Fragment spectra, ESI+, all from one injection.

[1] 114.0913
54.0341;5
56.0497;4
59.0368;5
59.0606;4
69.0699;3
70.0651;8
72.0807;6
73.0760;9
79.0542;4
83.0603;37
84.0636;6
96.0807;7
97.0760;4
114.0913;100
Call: Ion C6H12NO+, likely [M+H]+ of C6H11NO; structure open. Retention 12.0 min.

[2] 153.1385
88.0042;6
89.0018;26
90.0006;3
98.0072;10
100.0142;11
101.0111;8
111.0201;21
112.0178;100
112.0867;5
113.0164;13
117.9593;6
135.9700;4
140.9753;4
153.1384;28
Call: The ion is C9H17N2+. A better scan would help confirm this. Some main peaks are unassigned, so the spectrum may be mixed. Retention 12.0 min.

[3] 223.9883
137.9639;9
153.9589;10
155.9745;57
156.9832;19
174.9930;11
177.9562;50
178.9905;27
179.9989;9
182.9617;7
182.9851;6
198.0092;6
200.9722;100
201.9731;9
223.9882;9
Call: Reads as inorganic or metal-containing ion. Retention 12.1 min.

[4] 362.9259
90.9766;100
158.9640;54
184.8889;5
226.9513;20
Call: Reads as inorganic or metal-containing ion. Retention 12.1 min.

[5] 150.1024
83.0603;2 C4H7N2+
87.0040;12
109.0760;20 C6H9N2+
110.0200;25
110.0598;4
110.0712;5 C5H8N3+
110.0838;21
111.0792;4
113.9636;5
123.0916;2 C7H11N2+
131.9742;3
133.0759;15 C8H9N2+
134.0709;3 C7H8N3+
150.1024;100 C8H12N3+ precursor
Call: Ion formula probably C8H12N3+. Retention 12.1 min.

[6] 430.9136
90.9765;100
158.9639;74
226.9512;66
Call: Reads as salt cluster ion (C6H6O12Na7+). Retention 12.1 min.

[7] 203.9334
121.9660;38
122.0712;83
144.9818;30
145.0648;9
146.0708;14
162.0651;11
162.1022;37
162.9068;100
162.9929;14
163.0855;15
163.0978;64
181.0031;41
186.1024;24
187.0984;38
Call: Not annotated. Retention 12.1 min.

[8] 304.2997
58.0654;10 C3H8N+
90.9765;5
91.0541;32 C7H7+
92.0573;1
113.0596;12
167.9931;1
212.2370;21 C14H30N+
213.2400;2
215.1276;3
304.2994;100 C21H38N+ precursor
Call: Tentatively Benzododecinium, CCCCCCCCCCCC[N+](C)(C)Cc1ccccc1 or a related isomer (C21H38N, [M]+). Class: Benzene and substituted derivatives. Retention 12.1 min.
Candidates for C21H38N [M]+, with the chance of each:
  70% Benzododecinium, CCCCCCCCCCCC[N+](C)(C)Cc1ccccc1
  30% something else

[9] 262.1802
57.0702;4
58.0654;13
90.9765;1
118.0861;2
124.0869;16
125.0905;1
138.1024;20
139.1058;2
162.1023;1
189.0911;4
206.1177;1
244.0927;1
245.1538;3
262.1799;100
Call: The ion is C16H24NO2+. A better scan would help confirm this. Retention 12.1 min.

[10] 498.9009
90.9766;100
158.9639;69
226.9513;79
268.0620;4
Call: Reads as salt cluster ion (C7H3O10F6Na6+). Retention 12.1 min.

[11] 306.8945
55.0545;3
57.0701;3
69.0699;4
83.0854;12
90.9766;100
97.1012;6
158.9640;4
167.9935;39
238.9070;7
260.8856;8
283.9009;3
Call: Reads as inorganic or metal-containing ion. A better scan would help confirm this. Retention 12.1 min.

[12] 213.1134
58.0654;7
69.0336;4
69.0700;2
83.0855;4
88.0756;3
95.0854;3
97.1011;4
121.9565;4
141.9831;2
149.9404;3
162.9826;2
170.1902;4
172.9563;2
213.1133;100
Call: Small ions: 97.1011 C7H13+, 95.0854 C7H11+, 83.0855 C6H11+, 69.0700 C5H9+, 69.0336 C4H5O+, 58.0654 C3H8N+. Retention 12.1 min.

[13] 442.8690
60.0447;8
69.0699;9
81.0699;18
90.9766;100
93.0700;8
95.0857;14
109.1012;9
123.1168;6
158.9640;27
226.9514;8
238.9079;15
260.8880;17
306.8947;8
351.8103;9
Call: Reads as salt cluster ion (C2H5N2O14PNa4K+). Retention 12.1 min.

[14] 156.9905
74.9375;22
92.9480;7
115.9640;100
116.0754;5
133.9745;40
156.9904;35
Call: Reads as inorganic or metal-containing ion. Retention 12.1 min.

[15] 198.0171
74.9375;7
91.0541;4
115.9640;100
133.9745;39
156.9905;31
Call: Reads as inorganic or metal-containing ion. Retention 12.1 min.

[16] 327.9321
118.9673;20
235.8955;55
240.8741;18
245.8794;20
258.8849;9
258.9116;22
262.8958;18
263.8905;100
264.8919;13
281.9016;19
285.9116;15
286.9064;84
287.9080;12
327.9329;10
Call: Reads as inorganic or metal-containing ion. Retention 12.1 min.

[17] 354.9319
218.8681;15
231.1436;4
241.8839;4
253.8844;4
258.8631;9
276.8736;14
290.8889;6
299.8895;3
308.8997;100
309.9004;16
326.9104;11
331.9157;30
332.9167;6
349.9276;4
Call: Reads as inorganic or metal-containing ion. Retention 12.1 min.

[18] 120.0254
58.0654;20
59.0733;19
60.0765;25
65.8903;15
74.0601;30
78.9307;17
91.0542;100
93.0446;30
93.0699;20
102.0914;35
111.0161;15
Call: Unknown. Retention 12.1 min.

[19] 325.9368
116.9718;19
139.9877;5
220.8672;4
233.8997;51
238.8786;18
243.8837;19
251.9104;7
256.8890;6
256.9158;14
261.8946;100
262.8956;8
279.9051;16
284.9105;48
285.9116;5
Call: Reads as inorganic or metal-containing ion. Retention 12.1 min.

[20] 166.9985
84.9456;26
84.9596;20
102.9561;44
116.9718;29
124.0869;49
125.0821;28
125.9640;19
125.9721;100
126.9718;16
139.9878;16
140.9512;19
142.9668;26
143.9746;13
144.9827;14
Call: Reads as inorganic or metal-containing ion. Retention 12.1 min.

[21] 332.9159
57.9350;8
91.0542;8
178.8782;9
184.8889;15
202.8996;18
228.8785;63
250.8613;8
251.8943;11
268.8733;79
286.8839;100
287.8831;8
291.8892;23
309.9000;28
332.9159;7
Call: Reads as inorganic or metal-containing ion. Retention 12.1 min.

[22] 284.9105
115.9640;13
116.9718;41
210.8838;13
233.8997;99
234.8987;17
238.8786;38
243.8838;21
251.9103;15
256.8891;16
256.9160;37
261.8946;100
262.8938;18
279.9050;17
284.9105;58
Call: Reads as inorganic or metal-containing ion. Retention 12.1 min.

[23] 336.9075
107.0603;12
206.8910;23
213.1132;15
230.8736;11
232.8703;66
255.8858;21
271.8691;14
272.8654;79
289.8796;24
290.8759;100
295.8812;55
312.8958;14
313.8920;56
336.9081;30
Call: Reads as inorganic or metal-containing ion. Retention 12.1 min.

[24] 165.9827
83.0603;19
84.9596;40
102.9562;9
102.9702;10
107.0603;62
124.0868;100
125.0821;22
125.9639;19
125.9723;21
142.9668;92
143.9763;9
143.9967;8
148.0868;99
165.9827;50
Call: Reads as inorganic or metal-containing ion. A better scan would help confirm this. Retention 12.1 min.

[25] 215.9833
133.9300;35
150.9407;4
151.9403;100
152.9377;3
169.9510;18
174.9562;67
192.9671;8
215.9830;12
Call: Reads as inorganic or metal-containing ion. Retention 12.2 min.

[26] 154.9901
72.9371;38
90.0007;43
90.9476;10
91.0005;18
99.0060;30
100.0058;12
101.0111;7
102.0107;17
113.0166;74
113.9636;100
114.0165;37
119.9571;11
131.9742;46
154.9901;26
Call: Reads as iron adduct ion (FeC4H7N2O+). Retention 12.2 min.

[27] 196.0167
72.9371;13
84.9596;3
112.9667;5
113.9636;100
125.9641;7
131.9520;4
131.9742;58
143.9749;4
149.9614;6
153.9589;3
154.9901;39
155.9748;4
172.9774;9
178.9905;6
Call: Reads as inorganic or metal-containing ion. Retention 12.2 min.

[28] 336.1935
84.9596;1
107.0605;2 C6H7N2+
124.0869;3 C6H10N3+
148.0867;1 C8H10N3+
213.1133;6 C12H13N4+
230.1402;3 C12H16N5+
248.8520;1
253.8805;2
254.1396;3 C14H16N5+
271.8459;2
272.8649;1
290.8766;2
294.8626;1
336.1927;100 C18H22N7+ precursor
Call: Ion C18H22N7+, likely [M+H]+ of C18H21N7; structure open. Retention 12.2 min.

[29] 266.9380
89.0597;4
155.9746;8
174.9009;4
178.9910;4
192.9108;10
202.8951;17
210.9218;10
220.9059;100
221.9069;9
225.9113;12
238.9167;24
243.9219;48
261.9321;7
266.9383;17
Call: Reads as inorganic or metal-containing ion. Retention 12.2 min.

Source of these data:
Source given for the study: built environment
Acquired on: Q Exactive
This injection: setting: office building; extract: 50% ethanol; material: metal surface swab; surface location: door_handle_labOrOffice; method: C18 positive ESI Q Exactive Plus
Data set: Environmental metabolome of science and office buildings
Keywords: built environment
Accession: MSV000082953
